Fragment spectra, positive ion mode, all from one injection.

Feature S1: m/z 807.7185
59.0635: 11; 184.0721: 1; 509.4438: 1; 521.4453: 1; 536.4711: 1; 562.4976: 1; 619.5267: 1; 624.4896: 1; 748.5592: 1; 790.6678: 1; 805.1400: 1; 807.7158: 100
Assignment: Best ion formula, uncertain: C49H95N2O6+. Another ion of the same compound would help confirm this. Retention time: 9.8 min.

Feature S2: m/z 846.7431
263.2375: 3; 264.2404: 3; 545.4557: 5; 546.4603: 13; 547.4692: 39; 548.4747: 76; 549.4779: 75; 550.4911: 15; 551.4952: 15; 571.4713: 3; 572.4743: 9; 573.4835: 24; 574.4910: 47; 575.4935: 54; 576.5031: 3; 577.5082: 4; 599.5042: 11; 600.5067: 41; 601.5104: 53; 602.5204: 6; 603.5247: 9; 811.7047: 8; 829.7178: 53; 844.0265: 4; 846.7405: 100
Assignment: Best ion formula, uncertain: C53H98NO6+. The selected precursor is its M+2 isotope peak. Retention time: 10.0 min.

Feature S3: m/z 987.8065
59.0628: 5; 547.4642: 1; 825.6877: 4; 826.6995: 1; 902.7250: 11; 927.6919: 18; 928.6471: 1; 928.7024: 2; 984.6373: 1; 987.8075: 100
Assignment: Best ion formula, uncertain: C63H107N2O6+. Another ion of the same compound would help confirm this. Retention time: 10.2 min.

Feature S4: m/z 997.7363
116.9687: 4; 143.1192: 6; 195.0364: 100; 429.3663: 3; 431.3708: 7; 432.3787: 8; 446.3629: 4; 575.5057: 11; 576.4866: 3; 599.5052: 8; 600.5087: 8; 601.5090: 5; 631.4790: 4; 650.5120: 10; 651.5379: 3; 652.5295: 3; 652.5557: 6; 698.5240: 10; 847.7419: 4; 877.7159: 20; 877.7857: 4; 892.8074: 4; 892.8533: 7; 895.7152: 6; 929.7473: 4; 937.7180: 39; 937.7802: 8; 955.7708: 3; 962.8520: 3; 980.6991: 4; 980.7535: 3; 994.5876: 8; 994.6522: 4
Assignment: Best ion formula, uncertain: C59H102N2O8P+. Retention time: 10.2 min.

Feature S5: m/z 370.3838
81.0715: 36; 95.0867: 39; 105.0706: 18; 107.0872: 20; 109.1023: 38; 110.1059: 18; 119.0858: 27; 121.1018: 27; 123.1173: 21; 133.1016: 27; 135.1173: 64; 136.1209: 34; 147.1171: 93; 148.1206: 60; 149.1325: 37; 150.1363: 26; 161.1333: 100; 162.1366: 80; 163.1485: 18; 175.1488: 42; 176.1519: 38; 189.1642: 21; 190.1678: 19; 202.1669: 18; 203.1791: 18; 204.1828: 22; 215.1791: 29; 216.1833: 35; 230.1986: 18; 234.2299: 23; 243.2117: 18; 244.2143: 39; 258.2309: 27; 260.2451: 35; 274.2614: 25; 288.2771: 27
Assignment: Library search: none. No confident formula. Fragments with one fitting formula: 161.1333 C12H17+, 149.1325 C11H17+, 147.1171 C11H15+, 135.1173 C10H15+, 133.1016 C10H13+, 121.1018 C9H13+, 109.1023 C8H13+, 95.0867 C7H11+. Retention time: 10.8 min.

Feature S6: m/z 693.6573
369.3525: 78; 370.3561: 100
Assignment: Best ion formula, uncertain: C48H85O2+. Retention time: 10.9 min.

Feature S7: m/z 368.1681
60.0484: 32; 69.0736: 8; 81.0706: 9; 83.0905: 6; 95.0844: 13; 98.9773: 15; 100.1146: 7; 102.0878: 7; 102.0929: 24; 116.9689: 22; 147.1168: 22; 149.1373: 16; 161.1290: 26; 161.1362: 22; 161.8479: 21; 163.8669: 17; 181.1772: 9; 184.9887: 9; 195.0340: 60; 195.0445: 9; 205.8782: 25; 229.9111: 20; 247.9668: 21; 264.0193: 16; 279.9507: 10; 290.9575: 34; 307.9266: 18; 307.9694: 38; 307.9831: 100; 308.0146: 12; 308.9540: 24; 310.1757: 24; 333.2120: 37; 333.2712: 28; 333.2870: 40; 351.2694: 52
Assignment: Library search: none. No confident formula. Fragments with one fitting formula: 147.1168 C11H15+, 81.0706 C6H9+. Retention time: 11.0 min.

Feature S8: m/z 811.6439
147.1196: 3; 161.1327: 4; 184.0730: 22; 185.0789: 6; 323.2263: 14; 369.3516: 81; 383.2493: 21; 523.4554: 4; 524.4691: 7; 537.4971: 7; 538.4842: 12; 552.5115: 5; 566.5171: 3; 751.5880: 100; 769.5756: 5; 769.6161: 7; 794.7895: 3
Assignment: [M+H]+ of C51H86O7; a weak lead is CCCCCC=CCC=CCCCCCCCC(=O)OCC1OC(OC2CCC3(C)C(=CCC4C3CCC3(C)C(C(C)CCCC(C)C)CCC43)C2)C(O)C(O)C1O or something close to it. Retention time: 11.4 min.
Possible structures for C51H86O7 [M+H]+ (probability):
  0.53 CCCCCC=CCC=CCCCCCCCC(=O)OCC1OC(OC2CCC3(C)C(=CCC4C3CCC3(C)C(C(C)CCCC(C)C)CCC43)C2)C(O)C(O)C1O
  0.47 not listed

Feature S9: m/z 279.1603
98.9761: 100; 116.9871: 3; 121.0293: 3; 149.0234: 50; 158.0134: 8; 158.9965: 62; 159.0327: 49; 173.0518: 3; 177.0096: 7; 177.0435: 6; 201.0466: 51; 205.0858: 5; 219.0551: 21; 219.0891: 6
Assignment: Likely calcium adduct ion: CaC10H27N2O4+. Retention time: 11.4 min.

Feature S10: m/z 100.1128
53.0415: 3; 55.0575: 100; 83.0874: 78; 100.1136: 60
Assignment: Ion formula C6H14N+; adduct and structure open. Retention time: 11.7 min.

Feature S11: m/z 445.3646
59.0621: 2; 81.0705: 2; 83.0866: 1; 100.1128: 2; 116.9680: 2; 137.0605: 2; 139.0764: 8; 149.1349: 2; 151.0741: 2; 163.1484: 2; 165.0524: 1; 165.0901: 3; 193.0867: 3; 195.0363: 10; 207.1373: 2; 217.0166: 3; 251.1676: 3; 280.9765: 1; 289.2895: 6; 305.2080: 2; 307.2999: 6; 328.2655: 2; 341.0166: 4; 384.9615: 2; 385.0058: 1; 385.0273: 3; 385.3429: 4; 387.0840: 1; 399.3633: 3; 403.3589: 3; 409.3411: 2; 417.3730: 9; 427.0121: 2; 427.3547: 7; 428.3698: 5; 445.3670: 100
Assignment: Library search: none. No confident formula. Losses from the precursor: H2O to 427.3547, CO to 417.3730, CH2O2 to 399.3633. Fragments with one fitting formula: 163.1484 C12H19+, 100.1128 C6H14N+, 83.0866 C6H11+, 81.0705 C6H9+. Retention time: 12.3 min.

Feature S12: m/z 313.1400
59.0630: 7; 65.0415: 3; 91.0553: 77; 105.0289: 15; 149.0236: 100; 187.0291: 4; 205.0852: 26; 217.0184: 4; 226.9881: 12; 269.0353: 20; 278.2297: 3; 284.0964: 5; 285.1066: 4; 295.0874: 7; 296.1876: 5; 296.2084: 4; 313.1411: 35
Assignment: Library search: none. Candidate ion formulas, none certain: C14H21N2O6+ (score 0.09, explains 46%). Fragments with one fitting formula: 91.0553 C7H7+. Retention time: 13.7 min.

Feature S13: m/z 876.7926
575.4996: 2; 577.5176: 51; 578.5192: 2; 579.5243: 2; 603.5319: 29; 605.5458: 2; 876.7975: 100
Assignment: C55H106NO6+; most likely C55H102O6 as [M+NH4]+. No structure assigned. Likely class: Glycerolipids. This scan alone may not settle the call. Retention time: 13.8 min.

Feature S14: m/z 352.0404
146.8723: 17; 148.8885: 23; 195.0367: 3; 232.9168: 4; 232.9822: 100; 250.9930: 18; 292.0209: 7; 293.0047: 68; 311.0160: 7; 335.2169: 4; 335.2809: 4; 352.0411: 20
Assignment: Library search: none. Candidate ion formulas, none certain: C14H14N3O4S2+ (score 0.25, explains 61%). Retention time: 14.3 min.

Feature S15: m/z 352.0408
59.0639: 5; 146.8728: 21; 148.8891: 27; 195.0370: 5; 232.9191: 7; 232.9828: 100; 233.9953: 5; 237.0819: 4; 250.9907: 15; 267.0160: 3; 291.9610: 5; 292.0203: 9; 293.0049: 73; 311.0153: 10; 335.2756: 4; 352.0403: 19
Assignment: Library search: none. No confident formula. Retention time: 15.2 min.

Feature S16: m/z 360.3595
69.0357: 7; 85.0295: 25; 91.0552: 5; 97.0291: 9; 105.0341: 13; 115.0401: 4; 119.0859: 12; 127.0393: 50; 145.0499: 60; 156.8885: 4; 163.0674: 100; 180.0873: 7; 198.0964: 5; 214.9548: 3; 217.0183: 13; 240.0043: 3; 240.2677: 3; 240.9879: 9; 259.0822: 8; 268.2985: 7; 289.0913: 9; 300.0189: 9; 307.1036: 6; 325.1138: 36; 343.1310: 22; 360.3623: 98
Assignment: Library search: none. No confident formula. Fragments with one fitting formula: 119.0859 C9H11+, 97.0291 C5H5O2+, 91.0552 C7H7+, 85.0295 C4H5O2+. Retention time: 15.2 min.

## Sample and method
Sample origin: Homo sapiens
This injection: method: QTOF positive mode; treatment: electroconvulsive therapy; clinical group: treatment-resistant depression; time: about 3 weeks, before tenth ECT; material: blood plasma
Data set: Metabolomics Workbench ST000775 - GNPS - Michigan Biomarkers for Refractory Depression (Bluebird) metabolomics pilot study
